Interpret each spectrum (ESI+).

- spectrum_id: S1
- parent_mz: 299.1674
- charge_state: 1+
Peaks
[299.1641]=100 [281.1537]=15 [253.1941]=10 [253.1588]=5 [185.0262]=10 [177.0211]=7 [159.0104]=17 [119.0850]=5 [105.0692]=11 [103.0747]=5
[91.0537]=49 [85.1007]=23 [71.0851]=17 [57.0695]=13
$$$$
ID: Formula candidates: C16H27O3S+ (score 0.85, explains 70%). Under C16H27O3S+: peaks explained: 185.0262 C8H9O3S+, 159.0104 C6H7O3S+, 119.0850 C9H11+, 105.0692 C8H9+, 103.0747 C5H11O2+, 91.0537 C7H7+, 85.1007 C6H13+, 71.0851 C5H11+, 57.0695 C4H9+. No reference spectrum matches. Observed at 0.1 min.

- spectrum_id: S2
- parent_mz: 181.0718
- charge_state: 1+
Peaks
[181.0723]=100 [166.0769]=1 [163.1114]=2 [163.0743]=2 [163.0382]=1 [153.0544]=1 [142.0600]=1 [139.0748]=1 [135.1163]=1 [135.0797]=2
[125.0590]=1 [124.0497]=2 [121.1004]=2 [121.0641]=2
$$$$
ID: Composition C7H9N4O2+; not identified further. This scan alone may not settle the call. Observed at 0.2 min.

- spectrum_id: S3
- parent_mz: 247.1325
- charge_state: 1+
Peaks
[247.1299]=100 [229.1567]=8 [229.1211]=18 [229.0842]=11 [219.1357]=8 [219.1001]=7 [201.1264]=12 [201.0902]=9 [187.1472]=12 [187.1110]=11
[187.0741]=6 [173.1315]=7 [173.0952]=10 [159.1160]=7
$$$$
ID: Mass differences fit H2O to 229.1211, CH2O2 to 201.1264, C2H6O to 201.0902, C2H4O2 to 187.1110. Formula candidates: C15H19O3+ (score 0.90, explains 72%). Under C15H19O3+: fragment formulas: 229.1211 C15H17O2+, 219.1001 C13H15O3+, 201.1264 C14H17O+, 201.0902 C13H13O2+, 187.1110 C13H15O+, 187.0741 C12H11O2+, 173.1315 C13H17+, 173.0952 C12H13O+, 159.1160 C12H15+. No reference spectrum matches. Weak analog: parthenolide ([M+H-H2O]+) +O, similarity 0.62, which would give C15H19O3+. Observed at 0.2 min.

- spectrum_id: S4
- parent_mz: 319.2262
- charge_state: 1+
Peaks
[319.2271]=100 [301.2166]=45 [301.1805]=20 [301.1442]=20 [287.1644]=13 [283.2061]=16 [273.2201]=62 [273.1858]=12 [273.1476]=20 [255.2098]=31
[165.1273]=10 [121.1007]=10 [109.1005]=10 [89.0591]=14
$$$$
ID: Mass differences fit CH2O2 to 273.2201, CH2O2 + H2O to 255.2098. Low-mass fragments fit 121.1007 C9H13+, 109.1005 C8H13+, 89.0591 C4H9O2+. Possible markers: 89.0591 (polyethylene glycol unit). No confident formula. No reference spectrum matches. Observed at 0.2 min.

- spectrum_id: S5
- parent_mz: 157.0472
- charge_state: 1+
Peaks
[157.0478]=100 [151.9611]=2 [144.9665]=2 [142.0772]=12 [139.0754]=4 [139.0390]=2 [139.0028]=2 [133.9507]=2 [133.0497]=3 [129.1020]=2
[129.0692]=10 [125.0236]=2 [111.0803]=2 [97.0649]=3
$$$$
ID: No confident formula. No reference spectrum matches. Observed at 1.2 min.

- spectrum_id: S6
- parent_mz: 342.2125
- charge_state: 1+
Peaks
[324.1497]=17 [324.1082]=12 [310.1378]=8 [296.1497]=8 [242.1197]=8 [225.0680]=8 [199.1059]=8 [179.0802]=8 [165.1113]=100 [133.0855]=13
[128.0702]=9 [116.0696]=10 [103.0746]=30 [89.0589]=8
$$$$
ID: Low-mass fragments fit 165.1113 C7H17O4+, 133.0855 C6H13O3+, 128.0702 C6H10NO2+, 103.0746 C5H11O2+, 89.0589 C4H9O2+. Formula candidates: C14H32NO8+ (score 0.47, explains 48%). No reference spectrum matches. Observed at 2.2 min.

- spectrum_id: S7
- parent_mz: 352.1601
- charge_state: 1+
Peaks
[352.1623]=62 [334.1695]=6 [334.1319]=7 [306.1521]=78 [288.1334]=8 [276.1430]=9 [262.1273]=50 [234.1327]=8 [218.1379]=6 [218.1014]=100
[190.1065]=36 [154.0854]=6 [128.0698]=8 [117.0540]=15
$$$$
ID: Mass differences fit CH2O2 to 306.1521, C6H10O5 to 190.1065. Low-mass fragments fit 154.0854 C8H12NO2+, 128.0698 C6H10NO2+, 117.0540 C5H9O3+. No confident formula. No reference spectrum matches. Observed at 2.4 min.

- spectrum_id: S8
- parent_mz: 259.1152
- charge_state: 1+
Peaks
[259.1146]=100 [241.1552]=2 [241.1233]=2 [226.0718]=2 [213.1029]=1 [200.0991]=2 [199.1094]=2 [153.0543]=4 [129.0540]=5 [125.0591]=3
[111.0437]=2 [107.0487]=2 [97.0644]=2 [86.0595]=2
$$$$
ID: Low-mass fragments fit 129.0540 C6H9O3+, 125.0591 C7H9O2+, 107.0487 C7H7O+, 97.0644 C6H9O+, 86.0595 C4H8NO+. No confident formula. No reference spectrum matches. Observed at 3.2 min.

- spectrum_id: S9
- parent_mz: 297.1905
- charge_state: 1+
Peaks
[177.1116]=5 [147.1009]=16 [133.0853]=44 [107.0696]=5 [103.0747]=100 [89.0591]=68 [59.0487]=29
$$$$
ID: Likely hexaethylene glycol monomethyl ether, COCCOCCOCCOCCOCCOCCO (C13H28O7, [M+H]+). Likely class: Organooxygen compounds. Observed at 3.3 min.
Assigned peaks: 177.1116 C8H17O4+; 147.1009 C7H15O3+; 133.0853 C6H13O3+; 107.0696 C4H11O3+; 103.0747 C5H11O2+; 89.0591 C4H9O2+; 59.0487 C3H7O+
Possible structures for C13H28O7 [M+H]+ (probability): hexaethylene glycol monomethyl ether, COCCOCCOCCOCCOCCOCCO: 76%; none of these: 24%

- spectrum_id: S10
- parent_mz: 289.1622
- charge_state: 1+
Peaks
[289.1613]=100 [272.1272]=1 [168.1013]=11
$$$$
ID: Composition C12H26NaO6+; not identified further. Another ion of the same compound would help confirm this. Observed at 3.5 min.

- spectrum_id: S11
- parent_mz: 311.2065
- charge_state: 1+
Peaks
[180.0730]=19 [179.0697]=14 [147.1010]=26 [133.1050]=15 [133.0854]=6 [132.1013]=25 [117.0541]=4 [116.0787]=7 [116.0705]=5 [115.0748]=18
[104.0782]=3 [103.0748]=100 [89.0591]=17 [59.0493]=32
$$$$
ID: Tentatively COCCOCCOCCOCCOCCOCCOC or a related isomer (C14H30O7, [M+H]+). Likely class: Organooxygen compounds. Observed at 3.8 min.
Assigned peaks: 147.1010 C7H15O3+; 133.0854 C6H13O3+; 117.0541 C5H9O3+; 115.0748 C6H11O2+; 103.0748 C5H11O2+; 89.0591 C4H9O2+; 59.0493 C3H7O+
Possible structures for C14H30O7 [M+H]+ (probability): COCCOCCOCCOCCOCCOCCOC: 42%; none of these: 58%

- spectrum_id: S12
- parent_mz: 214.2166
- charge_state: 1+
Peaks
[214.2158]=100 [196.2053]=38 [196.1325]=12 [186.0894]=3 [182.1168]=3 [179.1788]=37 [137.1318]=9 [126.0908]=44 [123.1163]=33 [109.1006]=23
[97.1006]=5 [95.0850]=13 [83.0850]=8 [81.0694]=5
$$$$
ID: Composition C13H28NO+; not identified further. Observed at 3.9 min.
Assigned peaks: 214.2158 C13H28NO+ (precursor); 196.2053 C13H26N+ (H2O lost); 179.1788 C13H23+ (H2O + NH3 lost); 137.1318 C10H17+ (C3H11NO lost); 109.1006 C8H13+; 97.1006 C7H13+; 95.0850 C7H11+; 83.0850 C6H11+; 81.0694 C6H9+

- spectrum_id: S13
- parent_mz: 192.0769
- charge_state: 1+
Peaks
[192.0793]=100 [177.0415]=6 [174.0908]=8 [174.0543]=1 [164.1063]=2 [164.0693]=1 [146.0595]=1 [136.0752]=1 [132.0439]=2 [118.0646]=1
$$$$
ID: Low-mass fragments fit 136.0752 C8H10NO+, 118.0646 C8H8N+. No confident formula. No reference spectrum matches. Observed at 3.9 min.

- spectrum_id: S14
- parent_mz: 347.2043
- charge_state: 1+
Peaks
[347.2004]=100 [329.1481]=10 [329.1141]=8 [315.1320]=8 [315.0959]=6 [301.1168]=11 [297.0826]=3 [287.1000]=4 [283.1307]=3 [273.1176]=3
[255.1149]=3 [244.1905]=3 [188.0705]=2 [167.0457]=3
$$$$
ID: No confident formula. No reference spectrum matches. Observed at 4.0 min.

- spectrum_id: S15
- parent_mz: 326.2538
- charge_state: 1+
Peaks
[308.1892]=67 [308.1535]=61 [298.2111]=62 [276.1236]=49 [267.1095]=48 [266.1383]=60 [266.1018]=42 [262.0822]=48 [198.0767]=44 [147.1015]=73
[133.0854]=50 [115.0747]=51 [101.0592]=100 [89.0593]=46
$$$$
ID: Ion formula probably C15H36NO6+. This spectrum alone may not be enough to confirm it. Observed at 4.1 min.

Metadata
Source given for the study: environmental samples
MS platform: LTQ Orbitrap Elite
Latitude and longitude as deposited: 32.55 N, 117.08 W
Site: Tijuana River
Material: seawater or river water
Extract: PPL solid-phase extraction
Method: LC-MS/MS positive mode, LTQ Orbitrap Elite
Setting: river water (Tijuana River)
Study: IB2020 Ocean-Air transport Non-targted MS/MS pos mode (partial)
